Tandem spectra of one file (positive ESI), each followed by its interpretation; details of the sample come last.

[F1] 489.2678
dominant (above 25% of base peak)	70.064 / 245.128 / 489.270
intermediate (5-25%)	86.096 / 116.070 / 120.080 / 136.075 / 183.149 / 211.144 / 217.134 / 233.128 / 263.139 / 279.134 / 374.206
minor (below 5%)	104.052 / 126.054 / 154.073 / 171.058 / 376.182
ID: [M+H]+ of C25H36N4O6; a weak lead is CC(C)CC(N)C(=O)N1CCCC1C(=O)NC(Cc1ccc(O)cc1)C(=O)N1CCCC1C(=O)O or something close to it. RT 4.1 min.
Annotated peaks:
- 489.270: precursor
- 374.206: C20H28N3O4+ (C5H9NO2 lost)
- 279.134: C14H19N2O4+
- 263.139: C14H19N2O3+
- 245.128: C14H17N2O2+
- 233.128: C13H17N2O2+
- 217.134: C13H17N2O+
- 211.144: C11H19N2O2+
- 136.075: C8H10NO+
- 120.080: C8H10N+
- 116.070: C5H10NO2+
- 86.096: C5H12N+
- 70.064: C4H8N+
Ranked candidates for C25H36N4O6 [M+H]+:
- CC(C)CC(N)C(=O)N1CCCC1C(=O)NC(Cc1ccc(O)cc1)C(=O)N1CCCC1C(=O)O: 0.20
- CCC(C)C(N)C(=O)N1CCCC1C(=O)NC(Cc1ccc(O)cc1)C(=O)N1CCCC1C(=O)O (in silico): 0.03
- none of these: 0.77

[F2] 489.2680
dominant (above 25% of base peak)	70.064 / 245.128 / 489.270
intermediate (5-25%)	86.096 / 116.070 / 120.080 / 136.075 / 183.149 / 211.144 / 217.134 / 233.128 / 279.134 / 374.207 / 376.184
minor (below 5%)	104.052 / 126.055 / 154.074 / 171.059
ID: [M+H]+ of C25H36N4O6; a weak lead is CC(C)CC(N)C(=O)N1CCCC1C(=O)NC(Cc1ccc(O)cc1)C(=O)N1CCCC1C(=O)O or something close to it. RT 4.2 min.
Annotated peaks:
- 489.270: precursor
- 376.184: C19H26N3O5+ (C6H11NO lost)
- 374.207: C20H28N3O4+ (C5H9NO2 lost)
- 279.134: C14H19N2O4+
- 245.128: C14H17N2O2+
- 233.128: C13H17N2O2+
- 217.134: C13H17N2O+
- 211.144: C11H19N2O2+
- 136.075: C8H10NO+
- 120.080: C8H10N+
- 116.070: C5H10NO2+
- 86.096: C5H12N+
- 70.064: C4H8N+
Ranked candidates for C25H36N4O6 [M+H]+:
- CC(C)CC(N)C(=O)N1CCCC1C(=O)NC(Cc1ccc(O)cc1)C(=O)N1CCCC1C(=O)O: 0.11
- none of these: 0.89

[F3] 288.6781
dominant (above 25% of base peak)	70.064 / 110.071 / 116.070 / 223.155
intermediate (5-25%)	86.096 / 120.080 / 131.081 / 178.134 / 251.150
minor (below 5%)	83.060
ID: Low-mass fragments fit 86.096 C5H12N+, 70.064 C4H8N+. Commonly read as 86.096 (leucine or isoleucine immonium), 70.064 (proline immonium), though other structures fit. RT 4.3 min.

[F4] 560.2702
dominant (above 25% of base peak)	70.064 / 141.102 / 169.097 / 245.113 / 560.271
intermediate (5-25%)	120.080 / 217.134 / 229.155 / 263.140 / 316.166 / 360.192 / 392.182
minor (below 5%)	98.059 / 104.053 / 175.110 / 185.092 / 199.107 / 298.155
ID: [M+H]+ of C27H37N5O8; probably CC(N)C(=O)N1CCCC1C(=O)NC(Cc1ccccc1)C(=O)N1CCCC1C(=O)NC(CCC(=O)O)C(=O)O or a near isomer. RT 4.1 min.
Annotated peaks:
- 560.271: precursor
- 316.166: C17H22N3O3+
- 298.155: C17H20N3O2+
- 263.140: C14H19N2O3+
- 245.113: C10H17N2O5+
- 229.155: C11H21N2O3+
- 217.134: C13H17N2O+
- 169.097: C8H13N2O2+
- 141.102: C7H13N2O+
- 120.080: C8H10N+
- 70.064: C4H8N+
Ranked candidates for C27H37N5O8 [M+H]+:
- CC(N)C(=O)N1CCCC1C(=O)NC(Cc1ccccc1)C(=O)N1CCCC1C(=O)NC(CCC(=O)O)C(=O)O: 0.73
- none of these: 0.27

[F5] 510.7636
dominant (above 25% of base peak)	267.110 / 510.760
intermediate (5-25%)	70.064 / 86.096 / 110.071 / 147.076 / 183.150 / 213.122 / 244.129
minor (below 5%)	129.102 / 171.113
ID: Low-mass fragments fit 86.096 C5H12N+, 70.064 C4H8N+. Commonly read as 70.064 (proline immonium), though other structures fit. RT 4.2 min.

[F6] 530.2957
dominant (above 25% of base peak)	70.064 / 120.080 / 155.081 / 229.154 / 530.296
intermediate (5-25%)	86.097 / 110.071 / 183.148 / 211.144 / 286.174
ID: [M+H]+ of C27H39N5O6; a weak lead is CCC(C)C(NC(=O)C1CCCN1C(=O)CNC(=O)C1CCCN1C(=O)C(N)Cc1ccccc1)C(=O)O or something close to it. RT 4.3 min.
Annotated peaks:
- 530.296: precursor
- 286.174: C13H24N3O4+
- 229.154: C11H21N2O3+
- 211.144: C11H19N2O2+
- 155.081: C7H11N2O2+
- 120.080: C8H10N+
- 110.071: C5H8N3+
- 86.097: C5H12N+
- 70.064: C4H8N+
Ranked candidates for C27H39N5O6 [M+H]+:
- CCC(C)C(NC(=O)C1CCCN1C(=O)CNC(=O)C1CCCN1C(=O)C(N)Cc1ccccc1)C(=O)O: 0.40
- CC(C)CC(NC(=O)C1CCCN1C(=O)CNC(=O)C1CCCN1C(=O)C(N)Cc1ccccc1)C(=O)O (in silico): 0.04
- none of these: 0.56

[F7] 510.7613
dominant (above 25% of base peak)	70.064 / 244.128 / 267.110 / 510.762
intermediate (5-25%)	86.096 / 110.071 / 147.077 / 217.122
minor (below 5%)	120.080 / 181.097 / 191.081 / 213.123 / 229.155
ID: Low-mass fragments fit 86.096 C5H12N+, 70.064 C4H8N+. Commonly read as 70.064 (proline immonium), though other structures fit. RT 4.2 min.

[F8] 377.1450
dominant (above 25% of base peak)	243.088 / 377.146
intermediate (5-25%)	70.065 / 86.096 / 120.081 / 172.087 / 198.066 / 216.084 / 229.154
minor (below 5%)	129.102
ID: [M+H]+ of C17H20N4O6, probably Riboflavin, Cc1cc2nc3c(=O)[nH]c(=O)nc-3n(CC(O)C(O)C(O)CO)c2cc1C. Class: Pteridines and derivatives. RT 4.0 min.
Annotated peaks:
- 377.146: precursor
- 243.088: C12H11N4O2+ from *n1c2nc(=O)[nH]c(=O)c-2nc2cc(C)c(C)cc21
- 198.066: C11H8N3O+ (C6H13NO5 lost)
- 172.087: C10H10N3+
- 129.102: C6H13N2O+
- 120.081: C8H10N+
- 86.096: C5H12N+
- 70.065: C4H8N+
Ranked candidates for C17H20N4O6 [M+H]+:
- Riboflavin, Cc1cc2nc3c(=O)[nH]c(=O)nc-3n(CC(O)C(O)C(O)CO)c2cc1C: 0.81
- Cc1cc2nc3[nH]c(=O)n(CC(O)C(O)C(O)CO)c(=O)c3nc2cc1C: 0.03
- Cc1cccc2c1nc1c(=O)n(C)c(=O)nc-1n2CC(O)C(O)C(O)CO: 0.03
- none of these: 0.13

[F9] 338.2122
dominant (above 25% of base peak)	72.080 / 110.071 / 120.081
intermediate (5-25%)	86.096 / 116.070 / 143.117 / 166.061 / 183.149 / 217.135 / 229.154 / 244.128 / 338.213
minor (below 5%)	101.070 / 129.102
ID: Low-mass fragments fit 120.081 C8H10N+, 116.070 C5H10NO2+, 86.096 C5H12N+, 72.080 C4H10N+. Commonly read as 120.081 (phenylalanine immonium), 86.096 (leucine or isoleucine immonium), though other structures fit. RT 4.2 min.

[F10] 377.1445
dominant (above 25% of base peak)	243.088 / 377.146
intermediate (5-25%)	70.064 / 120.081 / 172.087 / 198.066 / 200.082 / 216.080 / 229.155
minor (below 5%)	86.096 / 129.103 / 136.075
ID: [M+H]+ of C17H20N4O6, probably Riboflavin, Cc1cc2nc3c(=O)[nH]c(=O)nc-3n(CC(O)C(O)C(O)CO)c2cc1C. Class: Pteridines and derivatives. RT 4.0 min.
Annotated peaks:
- 377.146: precursor
- 243.088: C12H11N4O2+ from *n1c2nc(=O)[nH]c(=O)c-2nc2cc(C)c(C)cc21
- 216.080: C16H10N+ (CH11N3O6 lost)
- 200.082: C11H10N3O+ (C6H11NO5 lost)
- 198.066: C11H8N3O+ (C6H13NO5 lost)
- 172.087: C10H10N3+
- 120.081: C8H10N+
- 86.096: C5H12N+
- 70.064: C4H8N+
Ranked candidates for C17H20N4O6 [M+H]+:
- Riboflavin, Cc1cc2nc3c(=O)[nH]c(=O)nc-3n(CC(O)C(O)C(O)CO)c2cc1C: 0.81
- Cc1cc2nc3[nH]c(=O)n(CC(O)C(O)C(O)CO)c(=O)c3nc2cc1C: 0.03
- Cc1cccc2c1nc1c(=O)n(C)c(=O)nc-1n2CC(O)C(O)C(O)CO: 0.03
- none of these: 0.13

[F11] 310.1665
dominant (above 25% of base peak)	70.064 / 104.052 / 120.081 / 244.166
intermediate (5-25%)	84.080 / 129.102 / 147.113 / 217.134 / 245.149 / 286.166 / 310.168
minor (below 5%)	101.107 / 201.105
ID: Low-mass fragments fit 120.081 C8H10N+, 84.080 C5H10N+, 70.064 C4H8N+. Commonly read as 120.081 (phenylalanine immonium), 84.080 (lysine or pipecolate immonium), 70.064 (proline immonium), though other structures fit. RT 4.0 min.

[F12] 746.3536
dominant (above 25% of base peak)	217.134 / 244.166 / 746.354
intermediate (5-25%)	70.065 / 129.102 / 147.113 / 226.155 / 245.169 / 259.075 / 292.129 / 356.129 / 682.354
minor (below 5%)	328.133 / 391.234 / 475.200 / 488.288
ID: Ion C35H52N7O9S+, likely [M+H]+ of C35H51N7O9S; structure open. Class: Polypeptides. RT 4.0 min.
Annotated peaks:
- 746.354: precursor
- 244.166: C11H22N3O3+
- 226.155: C11H20N3O2+
- 217.134: C13H17N2O+
- 147.113: C6H15N2O2+
- 129.102: C6H13N2O+
- 70.065: C4H8N+
Ranked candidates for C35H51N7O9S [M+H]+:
- CS(=O)CCC(NC(=O)C1CCC(=O)N1)C(=O)N1CCCC1C(=O)NC(Cc1ccccc1)C(=O)N1CCCC1C(=O)NC(CCCCN)C(=O)O (in silico): 0.20
- none of these: 0.80

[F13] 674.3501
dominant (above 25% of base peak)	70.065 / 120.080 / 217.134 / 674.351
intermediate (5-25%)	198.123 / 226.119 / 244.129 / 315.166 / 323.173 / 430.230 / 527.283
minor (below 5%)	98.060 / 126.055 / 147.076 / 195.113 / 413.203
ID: [M+H]+ of C32H47N7O9; probably CC(C)C(NC(=O)C(CO)NC(=O)C(CCC(N)=O)NC(=O)C1CCCN1C(=O)C1CCCN1C(=O)C(N)Cc1ccccc1)C(=O)O or a near isomer. RT 4.1 min.
Annotated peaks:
- 674.351: precursor
- 226.119: C10H16N3O3+
- 217.134: C13H17N2O+
- 198.123: C9H16N3O2+
- 195.113: C10H15N2O2+
- 147.076: C5H11N2O3+
- 126.055: C6H8NO2+
- 120.080: C8H10N+
- 98.060: C5H8NO+
- 70.065: C4H8N+
Ranked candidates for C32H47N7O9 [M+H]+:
- CC(C)C(NC(=O)C(CO)NC(=O)C(CCC(N)=O)NC(=O)C1CCCN1C(=O)C1CCCN1C(=O)C(N)Cc1ccccc1)C(=O)O: 0.74
- none of these: 0.26

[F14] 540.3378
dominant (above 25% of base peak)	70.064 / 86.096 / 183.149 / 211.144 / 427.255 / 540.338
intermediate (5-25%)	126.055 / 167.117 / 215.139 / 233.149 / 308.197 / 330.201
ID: [M+H]+ of C26H45N5O7; a weak lead is CCC(C)C(N)C(=O)N1CCCC1C(=O)N1CCCC1C(=O)NC(CC(C)C)C(=O)NC(C(=O)O)C(C)O or something close to it. Class: Polypeptides. RT 4.2 min.
Annotated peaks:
- 540.338: precursor
- 330.201: C15H28N3O5+
- 308.197: C16H26N3O3+
- 233.149: C10H21N2O4+
- 215.139: C10H19N2O3+
- 211.144: C11H19N2O2+
- 167.117: C9H15N2O+
- 126.055: C6H8NO2+
- 86.096: C5H12N+
- 70.064: C4H8N+
Ranked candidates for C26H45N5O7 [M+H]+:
- CCC(C)C(N)C(=O)N1CCCC1C(=O)N1CCCC1C(=O)NC(CC(C)C)C(=O)NC(C(=O)O)C(C)O: 0.28
- CCC(C)C(N)C(=O)N1CCCC1C(=O)N1CCCC1C(=O)NC(C(=O)NC(C(=O)O)C(C)O)C(C)CC (in silico): 0.03
- CC(C)CC(N)C(=O)N1CCCC1C(=O)N1CCCC1C(=O)NC(CC(C)C)C(=O)NC(C(=O)O)C(C)O (in silico): 0.03
- none of these: 0.66

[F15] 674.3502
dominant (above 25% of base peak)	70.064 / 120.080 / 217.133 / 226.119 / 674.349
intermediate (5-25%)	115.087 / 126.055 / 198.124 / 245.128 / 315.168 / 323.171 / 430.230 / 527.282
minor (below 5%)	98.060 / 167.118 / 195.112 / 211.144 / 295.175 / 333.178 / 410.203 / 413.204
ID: [M+H]+ of C32H47N7O9; probably CC(C)C(NC(=O)C(CO)NC(=O)C(CCC(N)=O)NC(=O)C1CCCN1C(=O)C1CCCN1C(=O)C(N)Cc1ccccc1)C(=O)O or a near isomer. RT 4.3 min.
Annotated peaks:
- 674.349: precursor
- 245.128: C14H17N2O2+
- 226.119: C10H16N3O3+
- 217.133: C13H17N2O+
- 211.144: C11H19N2O2+
- 198.124: C9H16N3O2+
- 195.112: C10H15N2O2+
- 167.118: C9H15N2O+
- 126.055: C6H8NO2+
- 120.080: C8H10N+
- 115.087: C5H11N2O+
- 98.060: C5H8NO+
- 70.064: C4H8N+
Ranked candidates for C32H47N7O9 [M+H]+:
- CC(C)C(NC(=O)C(CO)NC(=O)C(CCC(N)=O)NC(=O)C1CCCN1C(=O)C1CCCN1C(=O)C(N)Cc1ccccc1)C(=O)O: 0.76
- none of these: 0.24

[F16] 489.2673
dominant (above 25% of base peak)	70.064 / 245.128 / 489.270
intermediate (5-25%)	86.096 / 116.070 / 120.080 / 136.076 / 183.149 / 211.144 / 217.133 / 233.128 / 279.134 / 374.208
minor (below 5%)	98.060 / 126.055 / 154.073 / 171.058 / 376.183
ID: [M+H]+ of C25H36N4O6; a weak lead is CC(C)CC(N)C(=O)N1CCCC1C(=O)NC(Cc1ccc(O)cc1)C(=O)N1CCCC1C(=O)O or something close to it. RT 4.1 min.
Annotated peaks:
- 489.270: precursor
- 376.183: C19H26N3O5+ (C6H11NO lost)
- 374.208: C20H28N3O4+ (C5H9NO2 lost)
- 279.134: C14H19N2O4+
- 245.128: C14H17N2O2+
- 233.128: C13H17N2O2+
- 217.133: C13H17N2O+
- 211.144: C11H19N2O2+
- 136.076: C8H10NO+
- 120.080: C8H10N+
- 116.070: C5H10NO2+
- 98.060: C5H8NO+
- 86.096: C5H12N+
- 70.064: C4H8N+
Ranked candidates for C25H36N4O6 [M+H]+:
- CC(C)CC(N)C(=O)N1CCCC1C(=O)NC(Cc1ccc(O)cc1)C(=O)N1CCCC1C(=O)O: 0.11
- none of these: 0.89

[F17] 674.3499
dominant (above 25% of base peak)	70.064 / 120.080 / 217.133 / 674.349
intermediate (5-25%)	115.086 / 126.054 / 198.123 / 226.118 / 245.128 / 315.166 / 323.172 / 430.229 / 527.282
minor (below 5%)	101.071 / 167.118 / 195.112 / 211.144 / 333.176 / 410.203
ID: [M+H]+ of C32H47N7O9; probably CC(C)C(NC(=O)C(CO)NC(=O)C(CCC(N)=O)NC(=O)C1CCCN1C(=O)C1CCCN1C(=O)C(N)Cc1ccccc1)C(=O)O or a near isomer. RT 4.3 min.
Annotated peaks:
- 674.349: precursor
- 410.203: C18H28N5O6+
- 333.176: C13H25N4O6+
- 245.128: C14H17N2O2+
- 226.118: C10H16N3O3+
- 217.133: C13H17N2O+
- 211.144: C11H19N2O2+
- 198.123: C9H16N3O2+
- 195.112: C10H15N2O2+
- 167.118: C9H15N2O+
- 126.054: C6H8NO2+
- 120.080: C8H10N+
- 115.086: C5H11N2O+
- 101.071: C4H9N2O+
- 70.064: C4H8N+
Ranked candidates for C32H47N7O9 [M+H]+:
- CC(C)C(NC(=O)C(CO)NC(=O)C(CCC(N)=O)NC(=O)C1CCCN1C(=O)C1CCCN1C(=O)C(N)Cc1ccccc1)C(=O)O: 0.76
- none of these: 0.24

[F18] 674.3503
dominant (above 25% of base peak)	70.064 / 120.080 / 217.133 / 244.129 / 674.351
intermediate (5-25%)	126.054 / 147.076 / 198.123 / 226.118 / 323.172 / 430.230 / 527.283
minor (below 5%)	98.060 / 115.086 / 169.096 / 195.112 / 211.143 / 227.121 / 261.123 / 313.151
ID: [M+H]+ of C32H47N7O9; a weak lead is CC(C)C(NC(=O)C(CO)NC(=O)C(CCC(N)=O)NC(=O)C1CCCN1C(=O)C1CCCN1C(=O)C(N)Cc1ccccc1)C(=O)O or something close to it. Class: Polypeptides. RT 4.1 min.
Annotated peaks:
- 674.351: precursor
- 261.123: C14H17N2O3+
- 226.118: C10H16N3O3+
- 217.133: C13H17N2O+
- 198.123: C9H16N3O2+
- 195.112: C10H15N2O2+
- 169.096: C8H13N2O2+
- 147.076: C5H11N2O3+
- 126.054: C6H8NO2+
- 120.080: C8H10N+
- 115.086: C5H11N2O+
- 98.060: C5H8NO+
- 70.064: C4H8N+
Ranked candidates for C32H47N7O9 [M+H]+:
- CC(C)C(NC(=O)C(CO)NC(=O)C(CCC(N)=O)NC(=O)C1CCCN1C(=O)C1CCCN1C(=O)C(N)Cc1ccccc1)C(=O)O: 0.27
- CC(N)C(=O)NC(C(=O)N1CCCC1C(=O)NC(Cc1ccc(O)cc1)C(=O)N1CCCC1C(=O)NC(CCC(N)=O)C(=O)O)C(C)C: 0.05
- CC(C)C(NC(=O)C1CCCN1C(=O)C(N)Cc1ccccc1)C(=O)NC(CO)C(=O)N1CCCC1C(=O)NC(CCC(N)=O)C(=O)O (in silico): 0.04
- none of these: 0.64

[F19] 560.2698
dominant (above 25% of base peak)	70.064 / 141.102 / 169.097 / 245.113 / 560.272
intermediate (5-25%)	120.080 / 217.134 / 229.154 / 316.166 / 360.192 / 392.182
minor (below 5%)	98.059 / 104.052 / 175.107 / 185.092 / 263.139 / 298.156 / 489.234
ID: [M+H]+ of C27H37N5O8; probably CC(N)C(=O)N1CCCC1C(=O)NC(Cc1ccccc1)C(=O)N1CCCC1C(=O)NC(CCC(=O)O)C(=O)O or a near isomer. RT 4.1 min.
Annotated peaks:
- 560.272: precursor
- 316.166: C17H22N3O3+
- 298.156: C17H20N3O2+
- 263.139: C14H19N2O3+
- 245.113: C10H17N2O5+
- 229.154: C11H21N2O3+
- 217.134: C13H17N2O+
- 169.097: C8H13N2O2+
- 141.102: C7H13N2O+
- 120.080: C8H10N+
- 70.064: C4H8N+
Ranked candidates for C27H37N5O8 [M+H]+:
- CC(N)C(=O)N1CCCC1C(=O)NC(Cc1ccccc1)C(=O)N1CCCC1C(=O)NC(CCC(=O)O)C(=O)O: 0.73
- none of these: 0.27

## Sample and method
Organism: Burkholderia multivorans
Acquired on: impact II
Treatment: untreated control
Medium: LB
Extract: solid-phase extraction
Strain: ATCC17616
Time: 48 h
Dataset: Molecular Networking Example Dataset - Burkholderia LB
